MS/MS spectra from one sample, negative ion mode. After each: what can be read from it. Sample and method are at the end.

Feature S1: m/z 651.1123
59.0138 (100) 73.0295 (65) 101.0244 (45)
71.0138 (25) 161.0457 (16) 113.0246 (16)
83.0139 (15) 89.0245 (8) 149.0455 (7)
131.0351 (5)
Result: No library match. Tentative formulas, best first: C28H28O16P- (96% of fragment height); C18H27N4O22- (96% of fragment height). If right, neutral C28H29O16P, [M-H]-. Under C28H28O16P-: assigned ions: 161.0457 C6H9O5-, 149.0455 C5H9O5-, 131.0351 C5H7O4-, 113.0246 C5H5O3-, 101.0244 C4H5O3-, 89.0245 C3H5O3-, 83.0139 C4H3O2-, 73.0295 C3H5O2-, 71.0138 C3H3O2-, 59.0138 C2H3O2-. Collision energy 27.5.

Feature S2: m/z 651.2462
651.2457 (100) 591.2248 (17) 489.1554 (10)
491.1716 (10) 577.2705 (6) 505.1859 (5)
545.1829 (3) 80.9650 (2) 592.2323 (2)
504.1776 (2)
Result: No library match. Formula: undetermined. Precursor loses C2H4O2 to 591.2248. Collision energy 27.5.

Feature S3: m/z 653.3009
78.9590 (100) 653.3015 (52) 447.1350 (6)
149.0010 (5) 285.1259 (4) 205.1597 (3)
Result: Tentative composition C33H51O9P2-. Estimated probability 0.64. Collision energy 27.5.
Fragment ions: 78.9590 = O3P- | 149.0010 = C4H6O4P- | 285.1259 = C14H22O4P- | 447.1350 = C19H29O8P2- | 653.3015 = C33H51O9P2- (precursor)

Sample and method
Source given for the study: Rostellularia procumbens
MS platform: Q Exactive
Data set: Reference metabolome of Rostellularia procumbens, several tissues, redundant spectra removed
